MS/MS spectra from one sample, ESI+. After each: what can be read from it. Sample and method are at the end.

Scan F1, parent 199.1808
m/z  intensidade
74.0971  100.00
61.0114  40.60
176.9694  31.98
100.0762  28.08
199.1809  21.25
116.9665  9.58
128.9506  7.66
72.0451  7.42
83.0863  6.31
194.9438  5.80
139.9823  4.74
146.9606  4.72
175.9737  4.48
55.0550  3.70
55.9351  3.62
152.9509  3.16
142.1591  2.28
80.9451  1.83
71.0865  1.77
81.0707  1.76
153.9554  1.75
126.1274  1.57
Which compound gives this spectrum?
Ion C11H23N2O+, likely [M+H]+ of C11H22N2O; structure open. Class: Organic carbonic acids and derivatives. This scan alone may not settle the call. It comes off at 53 s.
Ranked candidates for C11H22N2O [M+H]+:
  3-cyclohexyl-1,1-diethylurea, CCN(CC)C(=O)NC1CCCCC1: 0.18
  something else: 0.82
Peak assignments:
  72.0451 C3H6NO+
  74.0971 C4H12N+
  83.0863 C6H11+
  100.0762 C5H10NO+
  199.1809 C11H23N2O+ precursor

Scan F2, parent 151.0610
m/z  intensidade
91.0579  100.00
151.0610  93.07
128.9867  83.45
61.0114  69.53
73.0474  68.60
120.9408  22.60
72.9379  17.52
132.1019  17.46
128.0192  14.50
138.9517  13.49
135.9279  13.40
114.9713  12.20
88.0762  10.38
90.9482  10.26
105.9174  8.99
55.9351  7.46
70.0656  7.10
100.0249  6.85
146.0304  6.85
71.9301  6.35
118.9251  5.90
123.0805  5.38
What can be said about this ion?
Best ion formula, uncertain: C6H15S2+. It comes off at 53 s.

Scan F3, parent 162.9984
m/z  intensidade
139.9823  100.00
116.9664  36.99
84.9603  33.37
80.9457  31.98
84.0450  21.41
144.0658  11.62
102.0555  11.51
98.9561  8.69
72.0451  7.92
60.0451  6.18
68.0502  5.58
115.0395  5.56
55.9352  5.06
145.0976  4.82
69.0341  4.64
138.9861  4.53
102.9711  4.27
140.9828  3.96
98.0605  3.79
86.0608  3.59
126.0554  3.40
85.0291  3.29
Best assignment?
Likely inorganic or metal-containing ion. It comes off at 54 s.

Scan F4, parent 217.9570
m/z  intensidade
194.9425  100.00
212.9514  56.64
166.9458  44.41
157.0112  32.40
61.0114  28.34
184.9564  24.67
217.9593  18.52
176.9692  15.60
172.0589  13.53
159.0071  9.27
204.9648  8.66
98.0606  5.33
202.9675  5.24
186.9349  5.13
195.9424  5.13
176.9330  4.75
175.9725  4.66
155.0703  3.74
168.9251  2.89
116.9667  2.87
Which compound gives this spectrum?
Likely inorganic or metal-containing ion. It comes off at 53 s.

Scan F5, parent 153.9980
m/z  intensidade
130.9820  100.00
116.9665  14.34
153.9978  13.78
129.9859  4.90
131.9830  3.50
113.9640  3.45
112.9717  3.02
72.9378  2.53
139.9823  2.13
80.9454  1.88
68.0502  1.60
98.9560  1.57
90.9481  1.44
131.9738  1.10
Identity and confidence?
Likely inorganic or metal-containing ion. It comes off at 54 s.

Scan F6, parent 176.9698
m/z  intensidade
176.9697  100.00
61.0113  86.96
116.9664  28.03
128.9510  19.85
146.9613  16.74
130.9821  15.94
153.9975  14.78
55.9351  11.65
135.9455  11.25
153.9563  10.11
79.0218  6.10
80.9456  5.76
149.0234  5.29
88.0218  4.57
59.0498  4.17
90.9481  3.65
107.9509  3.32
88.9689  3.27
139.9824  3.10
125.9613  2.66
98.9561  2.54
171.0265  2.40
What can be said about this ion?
Likely inorganic or metal-containing ion. It comes off at 56 s.

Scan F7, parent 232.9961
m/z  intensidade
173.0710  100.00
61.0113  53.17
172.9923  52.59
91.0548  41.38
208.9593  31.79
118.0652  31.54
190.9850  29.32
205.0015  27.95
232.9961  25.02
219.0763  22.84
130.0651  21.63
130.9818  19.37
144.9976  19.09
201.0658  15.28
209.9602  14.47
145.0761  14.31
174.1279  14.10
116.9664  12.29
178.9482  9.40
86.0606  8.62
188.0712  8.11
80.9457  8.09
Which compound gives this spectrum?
Likely inorganic or metal-containing ion. This scan alone may not settle the call. It comes off at 53 s.

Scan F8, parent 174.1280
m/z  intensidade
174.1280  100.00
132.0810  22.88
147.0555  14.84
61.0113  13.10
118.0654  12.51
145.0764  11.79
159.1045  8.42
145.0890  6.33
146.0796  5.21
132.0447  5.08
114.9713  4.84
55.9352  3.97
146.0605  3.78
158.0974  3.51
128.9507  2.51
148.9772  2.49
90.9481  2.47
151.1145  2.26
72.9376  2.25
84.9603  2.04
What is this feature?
[M+H]+ of C12H15N; best candidate, uncertain: 2,2,4-Trimethyl-1,2-dihydroquinoline, CC1=CC(C)(C)Nc2ccccc21. It comes off at 54 s.

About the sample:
MS platform: Q Exactive HF
Preparation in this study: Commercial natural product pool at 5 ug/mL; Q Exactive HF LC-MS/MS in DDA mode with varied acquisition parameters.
Material: commercial natural products pool
Method: DDA, isolation window setting 2
Dose: 5 ug/mL
Data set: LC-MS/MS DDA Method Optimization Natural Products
Tags: Natural compounds, Parameters, DDA
Accession: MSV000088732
